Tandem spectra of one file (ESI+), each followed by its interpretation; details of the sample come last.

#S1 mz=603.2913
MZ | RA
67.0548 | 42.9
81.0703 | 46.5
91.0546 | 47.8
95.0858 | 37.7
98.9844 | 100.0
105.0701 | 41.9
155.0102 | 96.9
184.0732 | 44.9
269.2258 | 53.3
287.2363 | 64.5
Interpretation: By mass alone: 105.0701 C8H9+, 95.0858 C7H11+, 91.0546 C7H7+, 81.0703 C6H9+, 67.0548 C5H7+. Commonly read as 91.0546 (benzyl or tropylium), though other structures fit. No formula scored well. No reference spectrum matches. Retention time: 186 s.

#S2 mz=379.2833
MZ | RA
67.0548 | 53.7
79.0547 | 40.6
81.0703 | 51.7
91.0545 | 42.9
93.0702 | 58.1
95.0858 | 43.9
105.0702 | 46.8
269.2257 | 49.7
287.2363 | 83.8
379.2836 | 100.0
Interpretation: By mass alone: 105.0702 C8H9+, 95.0858 C7H11+, 93.0702 C7H9+, 91.0545 C7H7+, 81.0703 C6H9+, 79.0547 C6H7+, 67.0548 C5H7+. Commonly read as 91.0545 (benzyl or tropylium), though other structures fit. No formula scored well. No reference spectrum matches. Retention time: 191 s.

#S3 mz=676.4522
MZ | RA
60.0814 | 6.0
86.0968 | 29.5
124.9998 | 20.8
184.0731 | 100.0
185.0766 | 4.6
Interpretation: Assigned ions: 184.0731 C5H15NO4P+, 86.0968 C5H12N+. Tentative composition C35H67NO9P+. Retention time: 189 s.

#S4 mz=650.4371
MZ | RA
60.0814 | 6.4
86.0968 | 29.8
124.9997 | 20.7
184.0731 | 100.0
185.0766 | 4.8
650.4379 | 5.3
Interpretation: Fragment formulas: 184.0731 C5H15NO4P+, 124.9997 C2H6O4P+, 86.0968 C5H12N+, 60.0814 C3H10N+. Probably PC 25:1;O, C33H65NO9P, as [M]+. Retention time: 186 s.

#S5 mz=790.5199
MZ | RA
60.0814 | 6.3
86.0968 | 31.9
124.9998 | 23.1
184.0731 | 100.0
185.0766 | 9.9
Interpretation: Fragment formulas: 184.0731 C5H15NO4P+, 124.9998 C2H6O4P+, 86.0968 C5H12N+, 60.0814 C3H10N+. Tentative composition C41H77NO11P+. Retention time: 191 s.
Ranked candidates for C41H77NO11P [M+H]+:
  0.10 CCCCCCCCCCCCCCC(=O)OCC(COP(=O)(O)OCC[N+](C)(C)C)OC(=O)CC=CCC1C(O)CC(O)C1C=CC(O)CCCCC
  0.08 CCCCCCCCCCCCCCC(=O)OC(COC(=O)CC=CCC1C(O)CC(O)C1C=CC(O)CCCCC)COP(=O)(O)OCC[N+](C)(C)C
  0.05 CCCCCCCCCCCCCCCC(=O)OCC(COP(=O)(O)OCC[N+](C)(C)C)OC(=O)CCCCCCCC(C=CC=O)OC1CCCCO1
  0.77 not listed

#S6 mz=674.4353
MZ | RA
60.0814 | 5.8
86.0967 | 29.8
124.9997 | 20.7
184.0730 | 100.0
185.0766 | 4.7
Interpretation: Fragments: 184.0730 C5H15NO4P+, 124.9997 C2H6O4P+, 86.0967 C5H12N+, 60.0814 C3H10N+. Tentative composition C35H65NO9P+. Class: Glycerophospholipids. Retention time: 184 s.

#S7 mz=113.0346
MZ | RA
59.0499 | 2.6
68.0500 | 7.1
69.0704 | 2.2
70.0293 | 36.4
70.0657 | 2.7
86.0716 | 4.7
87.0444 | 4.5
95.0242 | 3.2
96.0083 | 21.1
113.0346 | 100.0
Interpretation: Precursor loses NH3 to 96.0083, HNCO to 70.0293. Fragment formulas: 96.0083 C4H2NO2+, 95.0242 C4H3N2O+, 70.0293 C3H4NO+. Tentatively Uracil, O=c1cc[nH]c(=O)[nH]1 or a related isomer (C4H4N2O2, [M+H]+). Retention time: 185 s.
Ranked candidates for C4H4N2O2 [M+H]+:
  0.28 Uracil, O=c1cc[nH]c(=O)[nH]1
  0.72 not listed

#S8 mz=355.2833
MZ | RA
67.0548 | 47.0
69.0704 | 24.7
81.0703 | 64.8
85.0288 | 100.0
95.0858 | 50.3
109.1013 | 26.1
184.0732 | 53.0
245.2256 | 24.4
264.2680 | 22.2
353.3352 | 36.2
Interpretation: By mass alone: 109.1013 C8H13+, 95.0858 C7H11+, 85.0288 C4H5O2+, 81.0703 C6H9+, 69.0704 C5H9+, 67.0548 C5H7+. No formula scored well. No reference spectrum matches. Retention time: 191 s.

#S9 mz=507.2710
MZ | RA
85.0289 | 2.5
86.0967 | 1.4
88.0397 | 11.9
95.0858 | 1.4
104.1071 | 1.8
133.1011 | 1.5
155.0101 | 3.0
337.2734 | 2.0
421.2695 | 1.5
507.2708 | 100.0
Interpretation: By mass alone: 133.1011 C10H13+, 104.1071 C5H14NO+, 95.0858 C7H11+, 88.0397 C3H6NO2+, 86.0967 C5H12N+, 85.0289 C4H5O2+. Commonly read as 104.1071 (choline), though other structures fit. No formula scored well. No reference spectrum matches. Retention time: 192 s.

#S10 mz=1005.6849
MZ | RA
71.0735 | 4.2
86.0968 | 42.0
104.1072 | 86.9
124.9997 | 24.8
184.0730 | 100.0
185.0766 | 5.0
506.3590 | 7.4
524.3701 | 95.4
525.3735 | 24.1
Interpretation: By mass alone: 104.1072 C5H14NO+, 86.0968 C5H12N+. Commonly read as 104.1072 (choline), though other structures fit. No formula scored well. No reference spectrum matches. Retention time: 183 s.

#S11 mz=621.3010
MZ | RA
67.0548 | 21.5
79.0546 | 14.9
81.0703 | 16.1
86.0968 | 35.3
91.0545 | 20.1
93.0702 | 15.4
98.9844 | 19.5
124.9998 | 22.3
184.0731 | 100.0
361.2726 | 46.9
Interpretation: By mass alone: 93.0702 C7H9+, 91.0545 C7H7+, 86.0968 C5H12N+, 81.0703 C6H9+, 79.0546 C6H7+, 67.0548 C5H7+. Commonly read as 91.0545 (benzyl or tropylium), though other structures fit. No formula scored well. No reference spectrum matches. Retention time: 185 s.

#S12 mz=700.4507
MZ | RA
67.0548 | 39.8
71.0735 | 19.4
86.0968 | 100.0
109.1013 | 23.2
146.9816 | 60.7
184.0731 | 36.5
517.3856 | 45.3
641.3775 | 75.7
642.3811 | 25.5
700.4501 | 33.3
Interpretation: Precursor loses C3H9N to 641.3775. Fragment formulas: 641.3775 C32H59NaO9P+, 146.9816 C2H5NaO4P+, 86.0968 C5H12N+. Probably PC 27:1;O, C35H68NO9P, as [M+Na]+. Retention time: 194 s.

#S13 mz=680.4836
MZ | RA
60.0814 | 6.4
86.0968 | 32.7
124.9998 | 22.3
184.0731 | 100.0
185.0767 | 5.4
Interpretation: Main product ions: 184.0731 C5H15NO4P+, 124.9998 C2H6O4P+, 86.0968 C5H12N+. Tentative composition C35H71NO9P+. Class: Glycerophospholipids. Retention time: 189 s.

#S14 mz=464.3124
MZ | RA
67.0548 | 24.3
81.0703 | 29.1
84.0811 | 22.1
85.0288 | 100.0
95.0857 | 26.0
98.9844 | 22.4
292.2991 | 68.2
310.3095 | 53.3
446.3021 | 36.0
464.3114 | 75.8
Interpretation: Precursor loses H2O to 446.3021. Probably CAR 18:1, C25H47NO4, as [M+K]+. Another ion of the same compound would help confirm this. Retention time: 181 s.

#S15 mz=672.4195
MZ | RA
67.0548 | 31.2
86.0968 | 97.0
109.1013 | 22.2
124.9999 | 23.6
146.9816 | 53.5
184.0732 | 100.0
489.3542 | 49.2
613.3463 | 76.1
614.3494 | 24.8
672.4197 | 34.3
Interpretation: Precursor loses C3H9N to 613.3463. Fragment formulas: 613.3463 C30H55NaO9P+, 146.9816 C2H5NaO4P+, 86.0968 C5H12N+. Tentative composition C33H64NNaO9P+. Retention time: 187 s.

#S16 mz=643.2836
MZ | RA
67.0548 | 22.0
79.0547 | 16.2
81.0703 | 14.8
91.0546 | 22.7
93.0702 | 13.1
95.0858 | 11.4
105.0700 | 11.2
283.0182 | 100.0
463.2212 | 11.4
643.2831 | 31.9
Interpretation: Precursor loses C6H12O6 to 463.2212. Fragments: 283.0182 C6H13NaO9P+, 93.0702 C7H9+, 91.0546 C7H7+, 81.0703 C6H9+, 79.0547 C6H7+, 67.0548 C5H7+. Likely formula C29H49O12P ([M+Na]+, ion C29H49NaO12P+). Class: Glycerophospholipids. Retention time: 191 s.

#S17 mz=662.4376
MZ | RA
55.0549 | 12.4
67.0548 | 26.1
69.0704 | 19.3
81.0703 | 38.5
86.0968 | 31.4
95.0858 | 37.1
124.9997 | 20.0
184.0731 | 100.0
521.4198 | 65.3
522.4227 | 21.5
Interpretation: Precursor loses C2H8NO4P to 521.4198. Fragment formulas: 521.4198 C32H57O5+, 184.0731 C5H15NO4P+, 95.0858 C7H11+, 81.0703 C6H9+. Tentative composition C34H65NO9P+. Retention time: 194 s.

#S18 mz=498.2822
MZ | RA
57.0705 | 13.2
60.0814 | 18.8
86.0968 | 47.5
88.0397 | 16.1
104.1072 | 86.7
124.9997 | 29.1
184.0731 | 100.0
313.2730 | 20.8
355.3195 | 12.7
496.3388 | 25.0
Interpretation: Fragments: 184.0731 C5H15NO4P+, 124.9997 C2H6O4P+, 104.1072 C5H14NO+, 86.0968 C5H12N+. A weak lead: LPS 16:0, C22H44NO9P, [M+H]+. Retention time: 186 s.

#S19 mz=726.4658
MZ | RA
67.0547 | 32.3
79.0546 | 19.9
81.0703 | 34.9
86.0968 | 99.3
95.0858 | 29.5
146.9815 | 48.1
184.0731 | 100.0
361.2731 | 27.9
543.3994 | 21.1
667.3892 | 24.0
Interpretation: By mass alone: 95.0858 C7H11+, 86.0968 C5H12N+, 81.0703 C6H9+, 79.0546 C6H7+, 67.0547 C5H7+. No formula scored well. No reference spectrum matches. Retention time: 195 s.

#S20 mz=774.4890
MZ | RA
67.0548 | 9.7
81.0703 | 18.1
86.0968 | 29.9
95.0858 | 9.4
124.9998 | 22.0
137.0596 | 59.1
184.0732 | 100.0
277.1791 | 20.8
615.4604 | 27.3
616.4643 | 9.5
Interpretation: By mass alone: 95.0858 C7H11+, 86.0968 C5H12N+, 81.0703 C6H9+, 67.0548 C5H7+. No formula scored well. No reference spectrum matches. Retention time: 192 s.

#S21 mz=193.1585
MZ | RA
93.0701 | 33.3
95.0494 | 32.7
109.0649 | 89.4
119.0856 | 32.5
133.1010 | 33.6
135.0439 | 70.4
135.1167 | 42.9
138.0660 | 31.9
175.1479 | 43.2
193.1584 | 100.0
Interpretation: Precursor loses H2O to 175.1479. By mass alone: 135.1167 C10H15+, 133.1010 C10H13+, 119.0856 C9H11+, 95.0494 C6H7O+, 93.0701 C7H9+. No formula scored well. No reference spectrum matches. Retention time: 182 s.

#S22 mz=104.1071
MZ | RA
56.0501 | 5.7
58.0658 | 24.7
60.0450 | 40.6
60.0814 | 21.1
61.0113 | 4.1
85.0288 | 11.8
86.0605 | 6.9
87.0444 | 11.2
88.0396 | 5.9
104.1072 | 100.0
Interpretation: Precursor loses C2H6O to 58.0658. Tentative composition C5H14NO+. Possibly formed in the source. Retention time: 187 s.

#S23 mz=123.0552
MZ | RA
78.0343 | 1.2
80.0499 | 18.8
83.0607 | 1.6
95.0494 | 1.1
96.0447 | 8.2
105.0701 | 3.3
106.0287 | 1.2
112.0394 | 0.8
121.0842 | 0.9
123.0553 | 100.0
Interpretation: Precursor loses HCN to 96.0447, HNCO to 80.0499. Peaks explained: 96.0447 C5H6NO+, 80.0499 C5H6N+. Tentatively Nicotinamide, NC(=O)c1cccnc1 or a related isomer (C6H6N2O, [M+H]+). Class: Pyridines and derivatives. Retention time: 187 s.
Ranked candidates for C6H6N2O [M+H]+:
  0.43 Nicotinamide, NC(=O)c1cccnc1
  0.57 not listed

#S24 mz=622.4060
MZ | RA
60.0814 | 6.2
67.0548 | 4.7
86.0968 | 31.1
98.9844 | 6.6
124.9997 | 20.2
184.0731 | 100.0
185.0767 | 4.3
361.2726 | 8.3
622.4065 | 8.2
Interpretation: Fragment formulas: 184.0731 C5H15NO4P+, 124.9997 C2H6O4P+, 98.9844 H4O4P+, 86.0968 C5H12N+, 67.0548 C5H7+, 60.0814 C3H10N+. Probably PC 23:1;O, C31H60NO9P, as [M+H]+. Retention time: 187 s.

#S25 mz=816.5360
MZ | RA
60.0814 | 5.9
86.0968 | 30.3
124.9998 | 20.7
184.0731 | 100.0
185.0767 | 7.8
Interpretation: By mass alone: 86.0968 C5H12N+, 60.0814 C3H10N+. No formula scored well. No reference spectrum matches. Retention time: 193 s.

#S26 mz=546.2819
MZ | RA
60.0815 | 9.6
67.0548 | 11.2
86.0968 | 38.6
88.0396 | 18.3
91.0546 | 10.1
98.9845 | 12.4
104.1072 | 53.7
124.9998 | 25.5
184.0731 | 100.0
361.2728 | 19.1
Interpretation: Tentative composition C26H45NO9P+. The call may need more than this one scan. Retention time: 188 s.

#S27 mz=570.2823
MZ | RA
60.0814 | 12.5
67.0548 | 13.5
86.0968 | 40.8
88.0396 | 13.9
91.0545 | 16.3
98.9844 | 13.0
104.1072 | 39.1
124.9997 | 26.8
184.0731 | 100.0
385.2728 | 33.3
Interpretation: A weak lead: LPS 22:6, C28H44NO9P, [M+H]+. This scan alone may not settle the call. Retention time: 180 s.

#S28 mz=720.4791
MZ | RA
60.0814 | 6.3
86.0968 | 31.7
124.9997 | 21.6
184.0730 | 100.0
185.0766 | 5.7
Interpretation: Main product ions: 184.0730 C5H15NO4P+, 124.9997 C2H6O4P+, 86.0968 C5H12N+, 60.0814 C3H10N+. Tentative composition C37H71NO10P+. Class: Glycerophospholipids. Retention time: 196 s.

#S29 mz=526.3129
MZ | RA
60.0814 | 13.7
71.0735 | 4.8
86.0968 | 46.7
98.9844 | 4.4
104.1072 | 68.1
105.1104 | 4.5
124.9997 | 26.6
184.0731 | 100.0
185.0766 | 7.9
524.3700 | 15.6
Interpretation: Main product ions: 184.0731 C5H15NO4P+, 104.1072 C5H14NO+. A weak lead: PC 16:0;O, C24H48NO9P, [M+H]+. Retention time: 181 s.

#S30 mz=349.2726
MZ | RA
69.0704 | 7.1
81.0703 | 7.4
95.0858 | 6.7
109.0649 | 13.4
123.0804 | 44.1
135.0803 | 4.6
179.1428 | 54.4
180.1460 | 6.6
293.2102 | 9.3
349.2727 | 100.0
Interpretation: Precursor loses C4H8 to 293.2102. Main product ions: 179.1428 C12H19O+, 123.0804 C8H11O+, 109.0649 C7H9O+. Tentatively 12,15-Epoxy-13,14-dimethyleicosa-10,12,14-trienoic acid, CCCCCc1oc(C=CCCCCCCCCC(=O)O)c(C)c1C or a related isomer (C22H36O3, [M+H]+). Class: Fatty Acyls. Retention time: 187 s.
Ranked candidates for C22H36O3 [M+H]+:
  0.54 12,15-Epoxy-13,14-dimethyleicosa-10,12,14-trienoic acid, CCCCCc1oc(C=CCCCCCCCCC(=O)O)c(C)c1C
  0.46 not listed

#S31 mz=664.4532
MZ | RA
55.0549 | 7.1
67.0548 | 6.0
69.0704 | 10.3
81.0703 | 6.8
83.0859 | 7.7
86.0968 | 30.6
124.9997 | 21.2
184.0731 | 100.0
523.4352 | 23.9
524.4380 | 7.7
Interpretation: Precursor loses C2H8NO4P to 523.4352. Assigned ions: 523.4352 C32H59O5+, 184.0731 C5H15NO4P+, 124.9997 C2H6O4P+, 86.0968 C5H12N+, 83.0859 C6H11+, 69.0704 C5H9+. Tentative composition C34H67NO9P+. Retention time: 190 s.

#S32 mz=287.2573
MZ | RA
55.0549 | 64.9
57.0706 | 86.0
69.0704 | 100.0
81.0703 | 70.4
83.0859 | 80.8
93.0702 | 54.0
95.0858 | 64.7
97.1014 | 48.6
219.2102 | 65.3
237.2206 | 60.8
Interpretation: By mass alone: 97.1014 C7H13+, 83.0859 C6H11+, 81.0703 C6H9+, 69.0704 C5H9+, 57.0706 C4H9+, 55.0549 C4H7+. No formula scored well. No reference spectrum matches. Retention time: 189 s.

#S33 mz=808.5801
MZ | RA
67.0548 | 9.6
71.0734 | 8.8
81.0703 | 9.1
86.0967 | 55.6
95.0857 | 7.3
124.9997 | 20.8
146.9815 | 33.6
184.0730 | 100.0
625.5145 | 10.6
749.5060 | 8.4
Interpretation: Peaks explained: 749.5060 C41H75NaO8P+, 146.9815 C2H5NaO4P+, 95.0857 C7H11+, 86.0967 C5H12N+, 81.0703 C6H9+, 67.0548 C5H7+. Tentative composition C44H84NNaO8P+. Class: Glycerophospholipids. Retention time: 195 s.

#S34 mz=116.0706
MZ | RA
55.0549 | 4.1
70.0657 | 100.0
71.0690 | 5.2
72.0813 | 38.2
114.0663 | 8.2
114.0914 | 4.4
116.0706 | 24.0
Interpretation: Precursor loses CO2 to 72.0813, CH2O2 to 70.0657. Assigned ions: 72.0813 C4H10N+, 70.0657 C4H8N+, 55.0549 C4H7+. Tentatively Proline, O=C(O)C1CCCN1 (C5H9NO2, [M+H]+). Class: Carboxylic acids and derivatives. Retention time: 191 s.
Ranked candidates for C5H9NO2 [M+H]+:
  0.68 Proline, O=C(O)C1CCCN1
  0.04 2-imino-3-methylbutanoic acid, CC(C)C(=N)C(=O)O
  0.03 2-(prop-1-enylamino)acetic acid, CC=CNCC(=O)O
  0.25 not listed

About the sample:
Organism or sample type: Mus musculus
MS platform: Q Exactive Plus
Strain: C3H/HeJ
Treatment: infected, carnitine
Time: 17 days after infection
Material: liver
Method: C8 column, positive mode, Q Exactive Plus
Health: acute Chagas disease
Project: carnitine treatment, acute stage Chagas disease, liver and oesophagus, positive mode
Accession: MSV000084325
